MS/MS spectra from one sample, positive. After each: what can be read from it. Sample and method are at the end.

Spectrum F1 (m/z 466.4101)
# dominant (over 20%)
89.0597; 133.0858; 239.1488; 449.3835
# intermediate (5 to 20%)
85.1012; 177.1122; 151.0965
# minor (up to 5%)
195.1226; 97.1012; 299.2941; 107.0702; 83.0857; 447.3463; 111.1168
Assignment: Tentatively CCCCCCCCCCCCCCCOCCOCCOCCOCCOCCO or a related isomer (C25H52O6, [M+NH4]+). Class: Organooxygen compounds. RT = 6.7 min.
Fragment ions: 449.3835 C25H53O6+ (NH3 lost); 239.1488 C10H23O6+; 195.1226 C8H19O5+; 151.0965 C6H15O4+; 85.1012 C6H13+
Possible structures for C25H52O6 [M+NH4]+ (probability): CCCCCCCCCCCCCCCOCCOCCOCCOCCOCCO 54%; none of these 46%

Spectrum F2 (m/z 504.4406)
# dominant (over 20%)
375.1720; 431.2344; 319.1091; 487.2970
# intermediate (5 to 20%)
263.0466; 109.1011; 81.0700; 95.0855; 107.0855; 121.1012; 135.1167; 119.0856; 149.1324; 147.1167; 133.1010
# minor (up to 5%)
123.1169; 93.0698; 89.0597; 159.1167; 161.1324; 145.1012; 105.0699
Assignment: Likely formula C32H54O3 ([M+NH4]+, ion C32H58NO3+). Much of the strong signal is not assigned to this ion. RT = 6.9 min

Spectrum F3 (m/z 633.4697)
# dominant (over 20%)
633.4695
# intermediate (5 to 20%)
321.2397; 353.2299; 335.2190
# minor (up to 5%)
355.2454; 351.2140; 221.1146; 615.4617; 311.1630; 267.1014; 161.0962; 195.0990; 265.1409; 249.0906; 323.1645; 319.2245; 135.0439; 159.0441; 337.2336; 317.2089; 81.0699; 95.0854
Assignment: Likely formula C36H66O7 ([M+Na]+, ion C36H66NaO7+). Class: Fatty Acyls. RT = 6.9 min.
Fragment ions: 633.4695 C36H66NaO7+ (precursor); 615.4617 C36H64NaO6+ (H2O lost); 355.2454 C18H36NaO5+; 353.2299 C18H34NaO5+; 351.2140 C18H32NaO5+; 337.2336 C18H34NaO4+; 335.2190 C18H32NaO4+; 321.2397 C18H34NaO3+; 319.2245 C18H32NaO3+; 317.2089 C18H30NaO3+; 265.1409 C13H22NaO4+; 221.1146 C11H18NaO3+; 195.0990 C9H16NaO3+; 161.0962 C11H13O+; 159.0441 C10H7O2+; 135.0439 C8H7O2+; 95.0854 C7H11+; 81.0699 C6H9+
Possible structures for C36H66O7 [M+Na]+ (probability): CCCCCCC(O)CC=CCCCCCCCC(=O)OOOC(=O)CCCCCCCC=CCC(O)CCCCCC 17%; CCCCCC=CCC(O)C(O)CCCCCCCC(=O)OOC(=O)CCCCCCCC=CCC(O)CCCCCC (in silico) 13%; none of these 70%

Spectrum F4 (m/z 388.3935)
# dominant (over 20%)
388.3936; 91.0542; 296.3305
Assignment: Tentatively N-Benzyldimethylstearyl ammonium, CCCCCCCCCCCCCCCCCC[N+](C)(C)Cc1ccccc1 or a related isomer (C27H50N, [M]+). Class: Benzene and substituted derivatives. RT = 6.9 min.
Fragment ions: 388.3936 C27H50N+ (precursor); 296.3305 C20H42N+ (C7H8 lost); 91.0542 C7H7+
Possible structures (probability): N-Benzyldimethylstearyl ammonium, CCCCCCCCCCCCCCCCCC[N+](C)(C)Cc1ccccc1 as [M]+ 63%; N-benzyl-18-methylnonadecan-1-amine, CC(C)CCCCCCCCCCCCCCCCCNCc1ccccc1 as [M+H]+ 8%; none of these 29%

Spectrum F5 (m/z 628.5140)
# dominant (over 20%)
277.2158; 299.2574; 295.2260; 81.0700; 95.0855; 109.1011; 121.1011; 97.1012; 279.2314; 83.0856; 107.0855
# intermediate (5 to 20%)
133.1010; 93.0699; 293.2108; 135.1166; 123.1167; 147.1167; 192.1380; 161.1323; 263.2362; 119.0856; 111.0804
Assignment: Likely formula C36H66O7 ([M+NH4]+, ion C36H70NO7+). Class: Fatty Acyls. Another ion of the same compound would help confirm this. RT = 6.9 min.
Fragment ions: 299.2574 C18H35O3+; 295.2260 C18H31O3+; 293.2108 C18H29O3+; 279.2314 C18H31O2+; 277.2158 C18H29O2+; 263.2362 C18H31O+; 192.1380 C12H18NO+; 161.1323 C12H17+; 147.1167 C11H15+; 135.1166 C10H15+; 133.1010 C10H13+; 123.1167 C9H15+; 121.1011 C9H13+; 119.0856 C9H11+; 111.0804 C7H11O+; 109.1011 C8H13+; 107.0855 C8H11+; 97.1012 C7H13+; 95.0855 C7H11+; 93.0699 C7H9+; 83.0856 C6H11+; 81.0700 C6H9+

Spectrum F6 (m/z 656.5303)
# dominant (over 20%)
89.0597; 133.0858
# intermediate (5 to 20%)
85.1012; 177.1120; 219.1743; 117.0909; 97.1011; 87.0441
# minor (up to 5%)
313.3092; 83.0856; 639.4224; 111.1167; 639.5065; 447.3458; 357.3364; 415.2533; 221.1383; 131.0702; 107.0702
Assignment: Tentatively CCCCCCCCCCCCCCCCOCCOCCOCCOCCOCCOCCOCCOCCOCCO or a related isomer (C34H70O10, [M+NH4]+). Class: Organooxygen compounds. RT = 6.9 min.
Fragment ions: 313.3092 C20H41O2+; 219.1743 C15H23O+; 117.0909 C6H13O2+; 97.1011 C7H13+; 87.0441 C4H7O2+; 85.1012 C6H13+; 83.0856 C6H11+
Possible structures for C34H70O10 [M+NH4]+ (probability): CCCCCCCCCCCCCCCCOCCOCCOCCOCCOCCOCCOCCOCCOCCO 67%; none of these 33%

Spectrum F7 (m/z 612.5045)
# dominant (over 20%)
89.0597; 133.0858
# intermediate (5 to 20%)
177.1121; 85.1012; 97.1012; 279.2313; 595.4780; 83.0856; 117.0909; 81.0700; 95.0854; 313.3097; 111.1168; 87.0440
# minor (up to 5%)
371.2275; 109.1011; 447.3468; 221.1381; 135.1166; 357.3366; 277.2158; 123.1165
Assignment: Tentatively CCCCCCCCCCCCCCCCOCCOCCOCCOCCOCCOCCOCCOCCO or a related isomer (C32H66O9, [M+NH4]+). Class: Organooxygen compounds. RT = 6.9 min.
Fragment ions: 595.4780 C32H67O9+ (NH3 lost); 371.2275 C16H35O9+; 313.3097 C20H41O2+; 279.2313 C18H31O2+; 117.0909 C6H13O2+; 111.1168 C8H15+; 97.1012 C7H13+; 95.0854 C7H11+; 87.0440 C4H7O2+; 85.1012 C6H13+; 83.0856 C6H11+; 81.0700 C6H9+
Possible structures for C32H66O9 [M+NH4]+ (probability): CCCCCCCCCCCCCCCCOCCOCCOCCOCCOCCOCCOCCOCCO 53%; none of these 47%

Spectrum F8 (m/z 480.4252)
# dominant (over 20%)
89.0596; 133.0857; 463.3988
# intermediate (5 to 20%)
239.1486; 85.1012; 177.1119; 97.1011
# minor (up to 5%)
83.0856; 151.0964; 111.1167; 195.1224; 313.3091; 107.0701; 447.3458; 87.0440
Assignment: Tentatively 2-[2-[2-[2-(2-hexadecoxyethoxy)ethoxy]ethoxy]ethoxy]ethanol, CCCCCCCCCCCCCCCCOCCOCCOCCOCCOCCO or a related isomer (C26H54O6, [M+NH4]+). Class: Organooxygen compounds. RT = 7.0 min.
Fragment ions: 463.3988 C26H55O6+ (NH3 lost); 239.1486 C10H23O6+; 151.0964 C6H15O4+; 97.1011 C7H13+; 85.1012 C6H13+; 83.0856 C6H11+
Possible structures for C26H54O6 [M+NH4]+ (probability): 2-[2-[2-[2-(2-hexadecoxyethoxy)ethoxy]ethoxy]ethoxy]ethanol, CCCCCCCCCCCCCCCCOCCOCCOCCOCCOCCO 69%; none of these 31%

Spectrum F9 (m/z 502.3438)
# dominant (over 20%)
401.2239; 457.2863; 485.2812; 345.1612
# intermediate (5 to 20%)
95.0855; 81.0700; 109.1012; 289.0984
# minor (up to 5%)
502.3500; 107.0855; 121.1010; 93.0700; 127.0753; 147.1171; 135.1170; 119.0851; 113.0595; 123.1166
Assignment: Neutral losses: C2H7N to 457.2863. Low-mass fragments fit 109.1012 C8H13+, 95.0855 C7H11+, 81.0700 C6H9+. No confident formula. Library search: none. RT = 7.0 min

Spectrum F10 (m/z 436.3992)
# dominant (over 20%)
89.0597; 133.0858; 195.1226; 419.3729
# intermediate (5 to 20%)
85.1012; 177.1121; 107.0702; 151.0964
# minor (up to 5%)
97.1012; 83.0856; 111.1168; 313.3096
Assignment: [M+NH4]+ of C24H50O5; probably 2-[2-[2-(2-hexadecoxyethoxy)ethoxy]ethoxy]ethanol, CCCCCCCCCCCCCCCCOCCOCCOCCOCCO or a near isomer. Class: Organooxygen compounds. RT = 7.0 min.
Fragment ions: 419.3729 C24H51O5+ (NH3 lost); 195.1226 C8H19O5+; 151.0964 C6H15O4+; 107.0702 C4H11O3+; 97.1012 C7H13+; 85.1012 C6H13+
Possible structures for C24H50O5 [M+NH4]+ (probability): 2-[2-[2-(2-hexadecoxyethoxy)ethoxy]ethoxy]ethanol, CCCCCCCCCCCCCCCCOCCOCCOCCOCCO 73%; none of these 27%

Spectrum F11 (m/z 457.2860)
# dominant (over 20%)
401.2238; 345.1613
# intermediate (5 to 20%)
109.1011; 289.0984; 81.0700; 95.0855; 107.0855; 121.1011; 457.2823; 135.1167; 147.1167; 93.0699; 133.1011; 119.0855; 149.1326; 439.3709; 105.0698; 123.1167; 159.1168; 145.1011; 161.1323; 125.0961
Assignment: Tentative composition C28H42O3P+. A better scan would help confirm this. RT = 7.0 min.
Fragment ions: 457.2823 C28H42O3P+ (precursor); 401.2238 C24H34O3P+ (C4H8 lost); 345.1613 C20H26O3P+; 289.0984 C16H18O3P+; 161.1323 C12H17+; 159.1168 C12H15+; 149.1326 C11H17+; 147.1167 C11H15+; 145.1011 C11H13+; 135.1167 C10H15+; 133.1011 C10H13+; 123.1167 C9H15+; 121.1011 C9H13+; 119.0855 C9H11+; 109.1011 C8H13+; 107.0855 C8H11+; 105.0698 C8H9+; 95.0855 C7H11+; 93.0699 C7H9+; 81.0700 C6H9+
Possible structures for C28H41O3P [M+H]+ (probability): CC(C)(C)c1cc(C(C)(C)C)c2op(O)oc3c(C(C)(C)C)cc(C(C)(C)C)cc3c2c1 17%; none of these 83%

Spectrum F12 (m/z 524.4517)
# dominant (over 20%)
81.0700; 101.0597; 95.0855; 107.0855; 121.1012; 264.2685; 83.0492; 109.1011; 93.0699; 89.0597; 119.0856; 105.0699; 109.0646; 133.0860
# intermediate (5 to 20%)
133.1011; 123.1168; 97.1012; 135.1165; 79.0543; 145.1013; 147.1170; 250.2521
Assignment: The ion is C28H62NO7+. A better scan would help confirm this. RT = 7.0 min.
Fragment ions: 264.2685 C18H34N+; 250.2521 C17H32N+; 147.1170 C11H15+; 145.1013 C11H13+; 135.1165 C10H15+; 133.1011 C10H13+; 123.1168 C9H15+; 121.1012 C9H13+; 119.0856 C9H11+; 109.1011 C8H13+; 109.0646 C7H9O+; 107.0855 C8H11+; 105.0699 C8H9+; 101.0597 C5H9O2+; 97.1012 C7H13+; 95.0855 C7H11+; 93.0699 C7H9+; 83.0492 C5H7O+; 81.0700 C6H9+; 79.0543 C6H7+

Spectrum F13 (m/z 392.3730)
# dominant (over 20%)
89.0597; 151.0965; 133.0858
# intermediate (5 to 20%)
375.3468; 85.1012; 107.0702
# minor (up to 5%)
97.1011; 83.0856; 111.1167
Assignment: [M+NH4]+ of C22H46O4; probably 2-[2-(2-hexadecoxyethoxy)ethoxy]ethanol, CCCCCCCCCCCCCCCCOCCOCCOCCO or a near isomer. Class: Organooxygen compounds. RT = 7.0 min.
Fragment ions: 375.3468 C22H47O4+ (NH3 lost); 151.0965 C6H15O4+; 107.0702 C4H11O3+; 97.1011 C7H13+; 85.1012 C6H13+
Possible structures for C22H46O4 [M+NH4]+ (probability): 2-[2-(2-hexadecoxyethoxy)ethoxy]ethanol, CCCCCCCCCCCCCCCCOCCOCCOCCO 71%; none of these 29%

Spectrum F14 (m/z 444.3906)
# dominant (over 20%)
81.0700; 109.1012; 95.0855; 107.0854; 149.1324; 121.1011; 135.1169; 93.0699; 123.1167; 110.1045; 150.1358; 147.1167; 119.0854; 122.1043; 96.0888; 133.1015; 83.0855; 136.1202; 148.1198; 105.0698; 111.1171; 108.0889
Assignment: Low-mass fragments fit 149.1324 C11H17+, 147.1167 C11H15+, 135.1169 C10H15+, 133.1015 C10H13+, 123.1167 C9H15+, 121.1011 C9H13+, 119.0854 C9H11+, 111.1171 C8H15+, 109.1012 C8H13+, 107.0854 C8H11+, 105.0698 C8H9+, 95.0855 C7H11+, 93.0699 C7H9+, 83.0855 C6H11+, 81.0700 C6H9+. No confident formula. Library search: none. RT = 7.1 min

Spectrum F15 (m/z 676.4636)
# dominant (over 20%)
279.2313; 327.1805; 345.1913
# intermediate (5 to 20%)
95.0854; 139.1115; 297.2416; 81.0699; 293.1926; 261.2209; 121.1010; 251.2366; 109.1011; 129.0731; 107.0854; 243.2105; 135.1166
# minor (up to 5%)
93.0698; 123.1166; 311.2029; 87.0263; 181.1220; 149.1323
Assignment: Low-mass fragments fit 139.1115 C9H15O+, 135.1166 C10H15+, 121.1010 C9H13+, 109.1011 C8H13+, 107.0854 C8H11+, 95.0854 C7H11+, 81.0699 C6H9+. No confident formula. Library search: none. RT = 7.1 min

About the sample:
Source: Homo sapiens
MS platform: Q Exactive
Study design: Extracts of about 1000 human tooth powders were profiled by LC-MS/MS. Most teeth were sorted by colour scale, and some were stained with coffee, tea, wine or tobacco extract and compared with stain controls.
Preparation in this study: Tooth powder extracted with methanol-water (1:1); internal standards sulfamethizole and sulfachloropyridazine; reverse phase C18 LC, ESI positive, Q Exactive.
This injection: material: tooth powder; clinical group: no disease reported; extract: methanol-water (1:1); method: C18 reverse phase, ESI positive, Q Exactive
Data set: phase2 1000 teeth
Keywords: Teeth, Stains
Repository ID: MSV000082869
